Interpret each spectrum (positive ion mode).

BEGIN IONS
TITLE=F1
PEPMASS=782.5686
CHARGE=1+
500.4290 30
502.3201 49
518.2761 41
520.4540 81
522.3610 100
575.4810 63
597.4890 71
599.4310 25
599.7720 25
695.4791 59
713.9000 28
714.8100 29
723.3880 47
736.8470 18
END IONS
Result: Ion formula probably C44H81NO8P+. Some main peaks are unassigned, so the spectrum may be mixed. tR 9.8 min.

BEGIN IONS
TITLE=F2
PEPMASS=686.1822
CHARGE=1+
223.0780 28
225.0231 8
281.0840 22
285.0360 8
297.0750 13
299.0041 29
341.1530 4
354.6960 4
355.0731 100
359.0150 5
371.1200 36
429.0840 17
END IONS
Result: Reads as siloxane background ion. A better scan would help confirm this. tR 9.6 min.

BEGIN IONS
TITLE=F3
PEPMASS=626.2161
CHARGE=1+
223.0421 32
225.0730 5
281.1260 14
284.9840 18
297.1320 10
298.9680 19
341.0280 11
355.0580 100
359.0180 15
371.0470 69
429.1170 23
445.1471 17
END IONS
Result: Reads as siloxane background ion. A better scan would help confirm this. tR 9.6 min.

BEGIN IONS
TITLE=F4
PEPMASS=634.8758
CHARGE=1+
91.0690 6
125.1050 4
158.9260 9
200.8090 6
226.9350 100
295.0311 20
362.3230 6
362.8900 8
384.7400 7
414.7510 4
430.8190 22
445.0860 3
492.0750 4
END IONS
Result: Reads as inorganic or metal-containing ion. tR 10.0 min.

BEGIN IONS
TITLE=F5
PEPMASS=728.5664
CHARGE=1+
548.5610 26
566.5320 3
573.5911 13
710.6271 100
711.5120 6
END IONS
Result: Ion formula probably C41H78NO9+. A better scan would help confirm this. Some main peaks are unassigned, so the spectrum may be mixed. tR 10.1 min.

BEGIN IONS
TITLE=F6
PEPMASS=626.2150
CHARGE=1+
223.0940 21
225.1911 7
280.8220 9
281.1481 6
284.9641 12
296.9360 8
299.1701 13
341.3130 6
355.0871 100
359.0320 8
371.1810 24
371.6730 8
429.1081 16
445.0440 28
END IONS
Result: Reads as siloxane background ion. A better scan would help confirm this. tR 9.8 min.

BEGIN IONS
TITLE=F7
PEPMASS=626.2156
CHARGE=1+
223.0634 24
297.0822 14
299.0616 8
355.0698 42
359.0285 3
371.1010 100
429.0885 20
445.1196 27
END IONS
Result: Reads as siloxane background ion. A better scan would help confirm this. tR 9.7 min.

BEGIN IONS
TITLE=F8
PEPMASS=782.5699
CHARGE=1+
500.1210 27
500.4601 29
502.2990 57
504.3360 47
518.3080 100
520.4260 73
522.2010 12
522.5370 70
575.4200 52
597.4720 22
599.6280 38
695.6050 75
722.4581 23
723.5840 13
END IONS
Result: Ion formula probably C44H81NO8P+. A better scan would help confirm this. tR 9.6 min.

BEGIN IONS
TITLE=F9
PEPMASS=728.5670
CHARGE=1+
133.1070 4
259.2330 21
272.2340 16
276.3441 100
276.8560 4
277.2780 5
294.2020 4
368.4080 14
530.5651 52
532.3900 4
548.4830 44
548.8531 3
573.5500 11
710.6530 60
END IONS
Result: Ion formula probably C41H78NO9+. A better scan would help confirm this. Some main peaks are unassigned, so the spectrum may be mixed. tR 10.0 min.

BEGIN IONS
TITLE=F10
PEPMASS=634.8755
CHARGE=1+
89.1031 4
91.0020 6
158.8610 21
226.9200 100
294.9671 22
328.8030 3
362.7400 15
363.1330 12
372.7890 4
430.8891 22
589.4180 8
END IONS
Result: Reads as inorganic or metal-containing ion. tR 9.8 min.

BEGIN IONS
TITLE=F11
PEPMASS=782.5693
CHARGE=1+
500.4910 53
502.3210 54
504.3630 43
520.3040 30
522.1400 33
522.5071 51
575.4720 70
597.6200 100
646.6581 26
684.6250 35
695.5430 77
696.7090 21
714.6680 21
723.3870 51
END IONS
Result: A weak lead: PC 36:4, C44H80NO8P, [M+H]+. tR 10.0 min.

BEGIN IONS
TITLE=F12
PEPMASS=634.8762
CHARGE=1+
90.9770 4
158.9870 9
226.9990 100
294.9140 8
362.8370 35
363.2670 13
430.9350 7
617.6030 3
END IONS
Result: Reads as inorganic or metal-containing ion. A better scan would help confirm this. tR 9.6 min.

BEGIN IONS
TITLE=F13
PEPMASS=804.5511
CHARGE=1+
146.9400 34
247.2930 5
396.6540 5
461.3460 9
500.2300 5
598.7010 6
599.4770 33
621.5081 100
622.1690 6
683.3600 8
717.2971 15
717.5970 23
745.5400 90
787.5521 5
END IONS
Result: Ion formula probably C44H80NNaO8P+. A better scan would help confirm this. tR 10.0 min.

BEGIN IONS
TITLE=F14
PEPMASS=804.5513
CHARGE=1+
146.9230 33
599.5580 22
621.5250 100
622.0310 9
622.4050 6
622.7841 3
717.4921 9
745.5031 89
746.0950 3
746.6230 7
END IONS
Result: Composition C44H80NNaO8P+; not identified further. A better scan would help confirm this. tR 9.7 min.

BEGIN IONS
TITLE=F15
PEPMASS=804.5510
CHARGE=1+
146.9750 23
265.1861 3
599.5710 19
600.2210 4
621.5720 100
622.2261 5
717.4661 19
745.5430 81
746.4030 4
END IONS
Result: Ion formula probably C44H80NNaO8P+. A better scan would help confirm this. tR 9.8 min.

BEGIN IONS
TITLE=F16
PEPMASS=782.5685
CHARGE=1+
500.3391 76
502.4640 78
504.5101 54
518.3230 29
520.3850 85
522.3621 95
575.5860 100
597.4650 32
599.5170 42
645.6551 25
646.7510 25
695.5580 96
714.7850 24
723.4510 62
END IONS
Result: Ion formula probably C44H81NO8P+. tR 9.9 min.

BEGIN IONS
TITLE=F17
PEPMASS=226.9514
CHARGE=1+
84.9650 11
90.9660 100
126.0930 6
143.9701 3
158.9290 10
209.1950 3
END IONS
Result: Reads as inorganic or metal-containing ion. tR 9.8 min.

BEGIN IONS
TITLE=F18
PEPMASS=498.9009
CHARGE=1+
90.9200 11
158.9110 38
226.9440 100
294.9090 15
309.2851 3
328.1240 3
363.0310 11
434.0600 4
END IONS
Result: Reads as inorganic or metal-containing ion. A better scan would help confirm this. tR 10.1 min.

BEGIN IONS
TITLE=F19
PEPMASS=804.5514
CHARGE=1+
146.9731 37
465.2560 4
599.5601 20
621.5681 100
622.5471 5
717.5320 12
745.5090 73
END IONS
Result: Composition C44H80NNaO8P+; not identified further. A better scan would help confirm this. tR 9.6 min.

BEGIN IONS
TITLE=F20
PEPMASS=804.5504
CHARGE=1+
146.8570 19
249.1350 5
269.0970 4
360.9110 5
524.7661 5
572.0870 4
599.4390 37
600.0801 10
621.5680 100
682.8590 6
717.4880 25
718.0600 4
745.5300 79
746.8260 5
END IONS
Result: A weak lead: PC 36:4, C44H80NO8P, [M+Na]+. A better scan would help confirm this. tR 9.9 min.
Peaks: m/z 599.4390 C32H65NaO6P+

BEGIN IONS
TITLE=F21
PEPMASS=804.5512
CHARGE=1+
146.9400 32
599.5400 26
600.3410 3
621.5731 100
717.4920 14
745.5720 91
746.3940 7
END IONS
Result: Ion formula probably C44H80NNaO8P+. A better scan would help confirm this. tR 9.6 min.

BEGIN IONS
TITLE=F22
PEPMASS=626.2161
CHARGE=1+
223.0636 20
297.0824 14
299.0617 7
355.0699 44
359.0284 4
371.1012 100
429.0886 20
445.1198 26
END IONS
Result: Reads as siloxane background ion. A better scan would help confirm this. tR 9.6 min.

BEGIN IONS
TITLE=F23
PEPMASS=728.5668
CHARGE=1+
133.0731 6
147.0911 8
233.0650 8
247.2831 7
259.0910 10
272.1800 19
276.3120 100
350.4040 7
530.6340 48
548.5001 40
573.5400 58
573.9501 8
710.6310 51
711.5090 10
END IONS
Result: Ion formula probably C41H78NO9+. Some main peaks are unassigned, so the spectrum may be mixed. tR 10.0 min.

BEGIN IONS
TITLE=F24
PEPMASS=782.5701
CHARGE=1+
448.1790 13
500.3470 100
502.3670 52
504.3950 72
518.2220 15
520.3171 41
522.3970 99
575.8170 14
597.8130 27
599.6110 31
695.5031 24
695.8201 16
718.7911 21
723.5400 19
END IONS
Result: Ion formula probably C44H81NO8P+. A better scan would help confirm this. tR 9.7 min.

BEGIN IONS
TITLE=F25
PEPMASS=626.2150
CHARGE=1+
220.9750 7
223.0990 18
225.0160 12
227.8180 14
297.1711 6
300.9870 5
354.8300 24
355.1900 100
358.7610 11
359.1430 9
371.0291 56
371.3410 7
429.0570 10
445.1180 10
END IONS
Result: Reads as siloxane background ion. A better scan would help confirm this. tR 9.9 min.

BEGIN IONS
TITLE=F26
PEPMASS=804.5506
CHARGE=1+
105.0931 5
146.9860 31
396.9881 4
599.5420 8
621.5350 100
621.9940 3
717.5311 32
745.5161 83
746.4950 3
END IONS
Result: Ion C44H80NNaO8P+, likely [M+Na]+ of C44H80NO8P; structure open. Likely class: Glycerophospholipids. A better scan would help confirm this. tR 9.8 min.
Peaks: m/z 745.5161 C44H74O7P+ (loss of H6NNaO)

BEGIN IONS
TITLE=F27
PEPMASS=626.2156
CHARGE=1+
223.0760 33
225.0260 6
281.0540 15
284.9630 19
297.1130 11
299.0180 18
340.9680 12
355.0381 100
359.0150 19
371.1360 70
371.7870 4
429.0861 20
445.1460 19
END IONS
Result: Reads as siloxane background ion. A better scan would help confirm this. tR 9.7 min.

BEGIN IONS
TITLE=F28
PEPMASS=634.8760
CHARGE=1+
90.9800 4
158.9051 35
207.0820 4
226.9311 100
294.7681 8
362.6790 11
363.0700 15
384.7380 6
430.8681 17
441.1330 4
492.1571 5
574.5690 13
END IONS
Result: Reads as inorganic or metal-containing ion. A better scan would help confirm this. tR 9.7 min.

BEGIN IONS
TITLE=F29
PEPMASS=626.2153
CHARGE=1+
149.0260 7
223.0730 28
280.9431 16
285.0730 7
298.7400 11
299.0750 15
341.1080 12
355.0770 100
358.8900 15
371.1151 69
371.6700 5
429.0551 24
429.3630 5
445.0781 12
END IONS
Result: Reads as siloxane background ion. A better scan would help confirm this. tR 9.7 min.

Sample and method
Organism or sample type: Komagataella phaffii
Mass spectrometer: Orbitrap ID-X
This injection: method: reverse phase, positive mode, MSn (MS3) on Orbitrap ID-X; material: yeast cells
Project: Komagataella phaffii lipids RP IDX
Repository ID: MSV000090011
